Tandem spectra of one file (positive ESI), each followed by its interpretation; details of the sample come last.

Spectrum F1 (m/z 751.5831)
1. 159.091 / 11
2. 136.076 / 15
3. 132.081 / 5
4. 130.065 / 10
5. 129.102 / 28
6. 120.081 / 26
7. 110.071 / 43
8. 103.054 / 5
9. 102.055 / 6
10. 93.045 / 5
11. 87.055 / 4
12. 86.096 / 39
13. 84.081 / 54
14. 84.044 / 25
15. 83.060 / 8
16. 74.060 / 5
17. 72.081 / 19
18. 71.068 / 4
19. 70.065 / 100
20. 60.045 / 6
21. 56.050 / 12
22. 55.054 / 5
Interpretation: Fragments with one fitting formula: 159.091 C10H11N2+, 132.081 C9H10N+, 130.065 C9H8N+, 110.071 C5H8N3+, 102.055 C4H8NO2+, 93.045 C5H5N2+, 86.096 C5H12N+, 84.081 C5H10N+, 84.044 C4H6NO+, 83.060 C4H7N2+, 72.081 C4H10N+, 70.065 C4H8N+, 60.045 C2H6NO+, 56.050 C3H6N+, 55.054 C4H7+. Retention time: 4.9 min.

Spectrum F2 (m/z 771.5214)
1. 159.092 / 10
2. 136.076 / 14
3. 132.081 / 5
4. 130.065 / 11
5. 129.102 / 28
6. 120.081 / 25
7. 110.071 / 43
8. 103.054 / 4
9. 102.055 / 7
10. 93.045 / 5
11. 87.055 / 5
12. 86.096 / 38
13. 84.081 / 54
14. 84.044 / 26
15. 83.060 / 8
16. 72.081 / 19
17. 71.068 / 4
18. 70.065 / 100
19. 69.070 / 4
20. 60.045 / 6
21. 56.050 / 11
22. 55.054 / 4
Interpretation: Fragments with one fitting formula: 159.092 C10H11N2+, 132.081 C9H10N+, 130.065 C9H8N+, 110.071 C5H8N3+, 102.055 C4H8NO2+, 93.045 C5H5N2+, 87.055 C3H7N2O+, 86.096 C5H12N+, 84.081 C5H10N+, 84.044 C4H6NO+, 83.060 C4H7N2+, 72.081 C4H10N+, 70.065 C4H8N+, 60.045 C2H6NO+, 56.050 C3H6N+. Retention time: 4.9 min.

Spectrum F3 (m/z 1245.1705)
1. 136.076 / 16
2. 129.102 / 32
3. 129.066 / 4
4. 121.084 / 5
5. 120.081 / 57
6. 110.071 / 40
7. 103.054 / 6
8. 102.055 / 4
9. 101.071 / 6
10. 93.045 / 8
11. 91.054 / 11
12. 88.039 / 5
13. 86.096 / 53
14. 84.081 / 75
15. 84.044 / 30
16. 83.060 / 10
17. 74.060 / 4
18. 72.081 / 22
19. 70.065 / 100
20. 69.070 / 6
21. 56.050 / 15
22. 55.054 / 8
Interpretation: Fragments with one fitting formula: 110.071 C5H8N3+, 103.054 C8H7+, 101.071 C4H9N2O+, 93.045 C5H5N2+, 91.054 C7H7+, 86.096 C5H12N+, 84.081 C5H10N+, 84.044 C4H6NO+, 83.060 C4H7N2+, 72.081 C4H10N+, 70.065 C4H8N+, 69.070 C5H9+, 56.050 C3H6N+, 55.054 C4H7+. Retention time: 4.9 min.

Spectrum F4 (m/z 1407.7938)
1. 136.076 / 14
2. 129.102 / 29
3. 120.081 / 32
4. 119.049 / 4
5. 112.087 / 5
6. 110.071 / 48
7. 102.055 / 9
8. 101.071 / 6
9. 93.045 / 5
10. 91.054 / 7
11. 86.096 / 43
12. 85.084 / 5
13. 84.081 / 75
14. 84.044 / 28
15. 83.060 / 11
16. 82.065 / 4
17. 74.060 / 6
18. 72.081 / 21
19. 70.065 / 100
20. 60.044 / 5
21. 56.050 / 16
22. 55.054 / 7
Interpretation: Fragments with one fitting formula: 110.071 C5H8N3+, 102.055 C4H8NO2+, 101.071 C4H9N2O+, 93.045 C5H5N2+, 91.054 C7H7+, 86.096 C5H12N+, 84.081 C5H10N+, 84.044 C4H6NO+, 83.060 C4H7N2+, 74.060 C3H8NO+, 72.081 C4H10N+, 70.065 C4H8N+, 60.044 C2H6NO+, 56.050 C3H6N+, 55.054 C4H7+. Retention time: 4.9 min.

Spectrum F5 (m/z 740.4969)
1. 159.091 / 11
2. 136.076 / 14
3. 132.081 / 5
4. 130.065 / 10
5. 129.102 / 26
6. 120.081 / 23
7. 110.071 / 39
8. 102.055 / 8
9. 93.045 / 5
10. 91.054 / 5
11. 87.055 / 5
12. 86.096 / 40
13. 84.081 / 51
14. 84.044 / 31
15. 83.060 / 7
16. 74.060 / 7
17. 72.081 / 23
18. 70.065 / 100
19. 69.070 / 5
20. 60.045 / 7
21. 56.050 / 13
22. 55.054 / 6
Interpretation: Fragments with one fitting formula: 159.091 C10H11N2+, 130.065 C9H8N+, 110.071 C5H8N3+, 102.055 C4H8NO2+, 91.054 C7H7+, 86.096 C5H12N+, 84.081 C5H10N+, 84.044 C4H6NO+, 83.060 C4H7N2+, 74.060 C3H8NO+, 72.081 C4H10N+, 70.065 C4H8N+, 60.045 C2H6NO+, 56.050 C3H6N+, 55.054 C4H7+. Retention time: 4.9 min.

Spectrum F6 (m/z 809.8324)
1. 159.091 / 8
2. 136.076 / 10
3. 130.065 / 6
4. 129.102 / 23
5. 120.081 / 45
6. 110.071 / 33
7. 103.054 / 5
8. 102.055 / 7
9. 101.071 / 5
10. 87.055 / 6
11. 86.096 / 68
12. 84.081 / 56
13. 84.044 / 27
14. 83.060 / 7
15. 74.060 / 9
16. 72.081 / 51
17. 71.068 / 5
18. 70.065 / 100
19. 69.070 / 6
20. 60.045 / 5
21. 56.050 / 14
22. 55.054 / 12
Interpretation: Fragments with one fitting formula: 159.091 C10H11N2+, 130.065 C9H8N+, 110.071 C5H8N3+, 102.055 C4H8NO2+, 87.055 C3H7N2O+, 86.096 C5H12N+, 84.081 C5H10N+, 84.044 C4H6NO+, 83.060 C4H7N2+, 74.060 C3H8NO+, 72.081 C4H10N+, 70.065 C4H8N+, 69.070 C5H9+, 60.045 C2H6NO+, 56.050 C3H6N+, 55.054 C4H7+. Retention time: 4.9 min.

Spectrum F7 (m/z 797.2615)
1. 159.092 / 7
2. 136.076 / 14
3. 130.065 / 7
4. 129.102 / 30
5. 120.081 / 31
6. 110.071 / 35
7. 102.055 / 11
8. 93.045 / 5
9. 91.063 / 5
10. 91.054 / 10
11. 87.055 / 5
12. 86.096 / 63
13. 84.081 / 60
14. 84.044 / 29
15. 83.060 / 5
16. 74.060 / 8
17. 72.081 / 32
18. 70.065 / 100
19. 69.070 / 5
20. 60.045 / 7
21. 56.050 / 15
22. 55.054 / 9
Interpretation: Fragments with one fitting formula: 159.092 C10H11N2+, 130.065 C9H8N+, 110.071 C5H8N3+, 102.055 C4H8NO2+, 91.054 C7H7+, 86.096 C5H12N+, 84.081 C5H10N+, 84.044 C4H6NO+, 83.060 C4H7N2+, 74.060 C3H8NO+, 72.081 C4H10N+, 70.065 C4H8N+, 60.045 C2H6NO+, 56.050 C3H6N+, 55.054 C4H7+. Retention time: 4.9 min.

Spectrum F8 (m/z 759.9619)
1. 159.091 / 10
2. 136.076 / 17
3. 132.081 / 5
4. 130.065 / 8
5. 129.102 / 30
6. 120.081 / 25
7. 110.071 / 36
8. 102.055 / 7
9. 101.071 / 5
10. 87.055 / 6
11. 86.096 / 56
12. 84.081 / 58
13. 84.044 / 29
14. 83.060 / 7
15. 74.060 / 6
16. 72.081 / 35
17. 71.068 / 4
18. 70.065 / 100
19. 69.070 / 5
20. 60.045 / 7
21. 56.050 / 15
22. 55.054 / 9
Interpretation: Fragments with one fitting formula: 159.091 C10H11N2+, 132.081 C9H10N+, 130.065 C9H8N+, 110.071 C5H8N3+, 102.055 C4H8NO2+, 87.055 C3H7N2O+, 86.096 C5H12N+, 84.081 C5H10N+, 84.044 C4H6NO+, 83.060 C4H7N2+, 74.060 C3H8NO+, 72.081 C4H10N+, 70.065 C4H8N+, 69.070 C5H9+, 60.045 C2H6NO+, 56.050 C3H6N+, 55.054 C4H7+. Retention time: 4.9 min.

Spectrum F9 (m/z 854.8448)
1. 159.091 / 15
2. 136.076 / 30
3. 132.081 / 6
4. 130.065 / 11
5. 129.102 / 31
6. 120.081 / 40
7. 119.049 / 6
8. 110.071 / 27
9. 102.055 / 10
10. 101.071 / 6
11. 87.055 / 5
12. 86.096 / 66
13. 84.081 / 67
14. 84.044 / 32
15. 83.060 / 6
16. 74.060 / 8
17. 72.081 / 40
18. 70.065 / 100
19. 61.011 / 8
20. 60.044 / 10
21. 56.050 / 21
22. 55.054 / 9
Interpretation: Fragments with one fitting formula: 159.091 C10H11N2+, 132.081 C9H10N+, 130.065 C9H8N+, 110.071 C5H8N3+, 102.055 C4H8NO2+, 101.071 C4H9N2O+, 87.055 C3H7N2O+, 86.096 C5H12N+, 84.081 C5H10N+, 84.044 C4H6NO+, 83.060 C4H7N2+, 74.060 C3H8NO+, 72.081 C4H10N+, 70.065 C4H8N+, 60.044 C2H6NO+, 56.050 C3H6N+, 55.054 C4H7+. Retention time: 4.9 min.

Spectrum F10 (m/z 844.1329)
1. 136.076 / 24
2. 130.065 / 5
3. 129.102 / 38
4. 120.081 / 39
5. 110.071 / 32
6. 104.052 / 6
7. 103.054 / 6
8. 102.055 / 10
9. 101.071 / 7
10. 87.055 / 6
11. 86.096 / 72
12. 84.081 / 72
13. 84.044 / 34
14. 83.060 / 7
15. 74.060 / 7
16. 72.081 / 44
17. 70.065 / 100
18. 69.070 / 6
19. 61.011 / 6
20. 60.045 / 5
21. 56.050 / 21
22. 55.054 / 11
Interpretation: Fragments with one fitting formula: 130.065 C9H8N+, 110.071 C5H8N3+, 103.054 C8H7+, 102.055 C4H8NO2+, 101.071 C4H9N2O+, 87.055 C3H7N2O+, 86.096 C5H12N+, 84.081 C5H10N+, 84.044 C4H6NO+, 83.060 C4H7N2+, 74.060 C3H8NO+, 72.081 C4H10N+, 70.065 C4H8N+, 69.070 C5H9+, 56.050 C3H6N+, 55.054 C4H7+. Retention time: 5.0 min.

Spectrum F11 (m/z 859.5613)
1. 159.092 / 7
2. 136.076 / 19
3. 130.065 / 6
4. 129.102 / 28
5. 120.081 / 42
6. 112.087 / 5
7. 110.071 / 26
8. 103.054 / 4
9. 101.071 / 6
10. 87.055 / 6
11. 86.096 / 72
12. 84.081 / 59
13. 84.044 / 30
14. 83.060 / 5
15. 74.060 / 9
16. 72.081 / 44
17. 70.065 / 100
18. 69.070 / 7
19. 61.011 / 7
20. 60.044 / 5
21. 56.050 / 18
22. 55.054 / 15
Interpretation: Fragments with one fitting formula: 159.092 C10H11N2+, 130.065 C9H8N+, 110.071 C5H8N3+, 101.071 C4H9N2O+, 87.055 C3H7N2O+, 86.096 C5H12N+, 84.081 C5H10N+, 84.044 C4H6NO+, 74.060 C3H8NO+, 72.081 C4H10N+, 70.065 C4H8N+, 69.070 C5H9+, 56.050 C3H6N+, 55.054 C4H7+. Retention time: 5.0 min.

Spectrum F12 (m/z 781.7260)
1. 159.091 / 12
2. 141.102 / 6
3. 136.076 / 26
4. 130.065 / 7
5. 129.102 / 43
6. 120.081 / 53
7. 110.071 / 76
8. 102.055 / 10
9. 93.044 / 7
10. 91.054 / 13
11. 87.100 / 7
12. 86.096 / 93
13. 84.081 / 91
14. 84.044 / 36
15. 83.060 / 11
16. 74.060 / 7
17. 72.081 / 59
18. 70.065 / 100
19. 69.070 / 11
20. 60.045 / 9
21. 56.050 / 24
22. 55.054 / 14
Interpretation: Fragments with one fitting formula: 159.091 C10H11N2+, 141.102 C7H13N2O+, 130.065 C9H8N+, 110.071 C5H8N3+, 102.055 C4H8NO2+, 93.044 C5H5N2+, 91.054 C7H7+, 86.096 C5H12N+, 84.081 C5H10N+, 84.044 C4H6NO+, 83.060 C4H7N2+, 74.060 C3H8NO+, 72.081 C4H10N+, 70.065 C4H8N+, 69.070 C5H9+, 60.045 C2H6NO+, 56.050 C3H6N+, 55.054 C4H7+. Retention time: 5.0 min.

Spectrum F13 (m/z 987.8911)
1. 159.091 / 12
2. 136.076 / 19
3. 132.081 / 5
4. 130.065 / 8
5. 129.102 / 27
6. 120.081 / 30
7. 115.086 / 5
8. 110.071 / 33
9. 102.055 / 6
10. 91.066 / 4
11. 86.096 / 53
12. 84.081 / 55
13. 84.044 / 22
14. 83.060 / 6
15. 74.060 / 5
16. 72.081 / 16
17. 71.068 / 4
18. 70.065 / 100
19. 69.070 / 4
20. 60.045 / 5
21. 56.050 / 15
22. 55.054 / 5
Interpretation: Fragments with one fitting formula: 159.091 C10H11N2+, 132.081 C9H10N+, 130.065 C9H8N+, 110.071 C5H8N3+, 102.055 C4H8NO2+, 86.096 C5H12N+, 84.081 C5H10N+, 84.044 C4H6NO+, 83.060 C4H7N2+, 74.060 C3H8NO+, 72.081 C4H10N+, 70.065 C4H8N+, 60.045 C2H6NO+, 56.050 C3H6N+. Retention time: 5.0 min.

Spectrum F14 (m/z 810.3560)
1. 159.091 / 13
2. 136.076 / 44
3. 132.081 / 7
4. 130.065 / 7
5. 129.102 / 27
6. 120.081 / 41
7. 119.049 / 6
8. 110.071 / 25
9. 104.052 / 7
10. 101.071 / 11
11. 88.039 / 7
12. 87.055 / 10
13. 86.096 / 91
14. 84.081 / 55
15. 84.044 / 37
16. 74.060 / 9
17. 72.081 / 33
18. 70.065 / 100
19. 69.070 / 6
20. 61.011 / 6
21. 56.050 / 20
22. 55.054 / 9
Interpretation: Fragments with one fitting formula: 159.091 C10H11N2+, 132.081 C9H10N+, 130.065 C9H8N+, 110.071 C5H8N3+, 101.071 C4H9N2O+, 88.039 C3H6NO2+, 87.055 C3H7N2O+, 86.096 C5H12N+, 84.081 C5H10N+, 84.044 C4H6NO+, 74.060 C3H8NO+, 72.081 C4H10N+, 70.065 C4H8N+, 69.070 C5H9+, 56.050 C3H6N+, 55.054 C4H7+. Retention time: 5.0 min.

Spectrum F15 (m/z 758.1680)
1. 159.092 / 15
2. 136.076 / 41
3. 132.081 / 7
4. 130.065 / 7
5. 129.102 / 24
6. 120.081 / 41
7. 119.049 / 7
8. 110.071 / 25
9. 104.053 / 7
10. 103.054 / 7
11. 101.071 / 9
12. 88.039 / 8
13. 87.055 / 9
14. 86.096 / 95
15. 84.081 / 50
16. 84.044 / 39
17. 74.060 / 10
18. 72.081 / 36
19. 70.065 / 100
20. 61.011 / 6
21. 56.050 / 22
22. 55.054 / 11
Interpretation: Tentative formulas, best first: C21H36N5O25+ 0.22. Fragments with one fitting formula: 159.092 C10H11N2+, 132.081 C9H10N+, 130.065 C9H8N+, 110.071 C5H8N3+, 103.054 C8H7+, 101.071 C4H9N2O+, 88.039 C3H6NO2+, 87.055 C3H7N2O+, 86.096 C5H12N+, 84.081 C5H10N+, 84.044 C4H6NO+, 74.060 C3H8NO+, 72.081 C4H10N+, 70.065 C4H8N+, 56.050 C3H6N+, 55.054 C4H7+. Retention time: 5.0 min.

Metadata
Organism: Mus musculus
Instrument: Q Exactive
Study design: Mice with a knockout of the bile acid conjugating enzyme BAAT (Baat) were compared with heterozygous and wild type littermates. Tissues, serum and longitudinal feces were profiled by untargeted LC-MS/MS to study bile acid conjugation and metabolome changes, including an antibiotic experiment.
Run details: material: liver; extract: 70% methanol
Data set: BAAT knockout mouse metabolome
MassIVE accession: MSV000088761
